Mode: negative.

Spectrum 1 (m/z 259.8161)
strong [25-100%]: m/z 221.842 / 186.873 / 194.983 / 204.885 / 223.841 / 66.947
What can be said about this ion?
Reads as inorganic or metal-containing ion. tR 28.9 min. CE 53.

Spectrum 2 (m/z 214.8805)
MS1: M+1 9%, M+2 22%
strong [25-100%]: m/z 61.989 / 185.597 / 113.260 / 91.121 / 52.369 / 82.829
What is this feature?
Reads as inorganic or metal-containing ion. A better scan would help confirm this. tR 28.9 min. CE 53.

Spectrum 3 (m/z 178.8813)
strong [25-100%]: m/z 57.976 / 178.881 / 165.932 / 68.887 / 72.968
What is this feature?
Reads as inorganic or metal-containing ion. tR 29.0 min. CE 53.

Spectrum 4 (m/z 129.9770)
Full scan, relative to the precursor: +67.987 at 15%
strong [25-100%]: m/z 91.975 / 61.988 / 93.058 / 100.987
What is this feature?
Reads as inorganic or metal-containing ion. tR 29.0 min. CE 53.

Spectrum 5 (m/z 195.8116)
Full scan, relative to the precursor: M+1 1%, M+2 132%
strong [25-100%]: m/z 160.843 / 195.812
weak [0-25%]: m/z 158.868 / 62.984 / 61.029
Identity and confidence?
Reads as inorganic or metal-containing ion. tR 29.1 min. CE 53.

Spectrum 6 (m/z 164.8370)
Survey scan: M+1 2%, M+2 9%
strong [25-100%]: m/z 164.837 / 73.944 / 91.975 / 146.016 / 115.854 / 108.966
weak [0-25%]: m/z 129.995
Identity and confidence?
Reads as inorganic or metal-containing ion. tR 29.1 min. CE 53.

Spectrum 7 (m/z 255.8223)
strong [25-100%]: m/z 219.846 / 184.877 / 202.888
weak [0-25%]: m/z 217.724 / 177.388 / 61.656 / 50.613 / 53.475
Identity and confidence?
Reads as inorganic or metal-containing ion. tR 29.1 min. CE 53.

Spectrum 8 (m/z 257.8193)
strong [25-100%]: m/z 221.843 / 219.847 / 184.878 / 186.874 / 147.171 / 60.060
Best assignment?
Reads as inorganic or metal-containing ion. tR 29.1 min. CE 53.

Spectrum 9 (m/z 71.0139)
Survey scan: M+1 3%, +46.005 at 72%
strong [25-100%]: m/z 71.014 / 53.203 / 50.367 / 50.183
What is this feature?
Ion formula probably C3H3O2-. Another ion of the same compound would help confirm this. Much of the strong signal is not assigned to this ion. tR 29.1 min. CE 53.

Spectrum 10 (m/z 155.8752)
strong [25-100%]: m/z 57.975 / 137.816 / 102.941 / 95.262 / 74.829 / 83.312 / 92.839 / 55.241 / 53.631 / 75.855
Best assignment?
Reads as inorganic or metal-containing ion. A better scan would help confirm this. tR 29.2 min. CE 53.

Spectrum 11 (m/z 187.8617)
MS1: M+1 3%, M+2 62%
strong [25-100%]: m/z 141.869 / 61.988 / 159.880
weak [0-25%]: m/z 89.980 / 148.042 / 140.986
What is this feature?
Reads as inorganic or metal-containing ion. A better scan would help confirm this. tR 29.2 min. CE 53.

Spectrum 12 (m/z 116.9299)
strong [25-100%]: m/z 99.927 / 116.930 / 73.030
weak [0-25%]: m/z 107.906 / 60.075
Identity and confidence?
Reads as inorganic or metal-containing ion. The spectrum may be mixed. tR 29.2 min. CE 53.

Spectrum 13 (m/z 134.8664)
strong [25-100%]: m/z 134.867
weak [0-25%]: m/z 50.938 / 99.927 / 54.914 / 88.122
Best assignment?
Reads as inorganic or metal-containing ion. tR 29.2 min. CE 53.

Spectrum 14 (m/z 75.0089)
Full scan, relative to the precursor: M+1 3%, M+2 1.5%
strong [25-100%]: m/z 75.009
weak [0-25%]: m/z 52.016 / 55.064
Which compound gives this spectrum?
Composition C2H3O3-; not identified further. A better scan would help confirm this. tR 29.3 min. CE 53.

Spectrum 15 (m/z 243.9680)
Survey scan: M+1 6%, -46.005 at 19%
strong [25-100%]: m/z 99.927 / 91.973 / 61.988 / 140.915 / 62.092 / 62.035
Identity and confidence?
Reads as inorganic or metal-containing ion. tR 29.3 min. CE 53.

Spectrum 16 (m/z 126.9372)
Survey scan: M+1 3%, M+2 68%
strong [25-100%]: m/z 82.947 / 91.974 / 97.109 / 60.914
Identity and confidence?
Reads as inorganic or metal-containing ion. tR 29.4 min. CE 53.

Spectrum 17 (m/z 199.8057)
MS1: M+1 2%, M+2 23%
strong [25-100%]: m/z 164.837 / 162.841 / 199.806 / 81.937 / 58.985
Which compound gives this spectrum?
Reads as inorganic or metal-containing ion. tR 29.4 min. CE 53.

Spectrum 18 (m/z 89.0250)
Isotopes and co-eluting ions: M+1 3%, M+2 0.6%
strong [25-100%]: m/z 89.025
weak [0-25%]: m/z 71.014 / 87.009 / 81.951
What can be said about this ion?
Mass differences fit H2O to 71.014. Ion formula probably C3H5O3-. tR 29.4 min. CE 53.

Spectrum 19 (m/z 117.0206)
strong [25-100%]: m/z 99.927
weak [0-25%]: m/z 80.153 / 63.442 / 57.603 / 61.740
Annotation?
Reads as inorganic or metal-containing ion. A better scan would help confirm this. The spectrum may be mixed. tR 29.4 min. CE 53.

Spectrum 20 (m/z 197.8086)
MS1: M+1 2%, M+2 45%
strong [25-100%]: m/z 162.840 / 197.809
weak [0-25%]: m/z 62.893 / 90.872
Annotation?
Reads as inorganic or metal-containing ion. A better scan would help confirm this. tR 29.5 min. CE 53.

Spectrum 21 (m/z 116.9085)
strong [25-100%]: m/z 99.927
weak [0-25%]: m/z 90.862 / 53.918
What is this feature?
Reads as inorganic or metal-containing ion. A better scan would help confirm this. The spectrum may be mixed. tR 29.5 min. CE 53.

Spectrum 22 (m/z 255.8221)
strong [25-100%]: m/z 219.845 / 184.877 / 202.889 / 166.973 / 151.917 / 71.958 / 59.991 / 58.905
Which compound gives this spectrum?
Reads as inorganic or metal-containing ion. tR 29.5 min. CE 53.

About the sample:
Organism or sample type: Rattus norvegicus
Mass spectrometer: Thermo Q Exactive Orbitrap
Health: control (group housed)
Dose: 15 mg/kg/day
Material: serum
Treatment: fluoxetine
Time: 3 weeks treatment
This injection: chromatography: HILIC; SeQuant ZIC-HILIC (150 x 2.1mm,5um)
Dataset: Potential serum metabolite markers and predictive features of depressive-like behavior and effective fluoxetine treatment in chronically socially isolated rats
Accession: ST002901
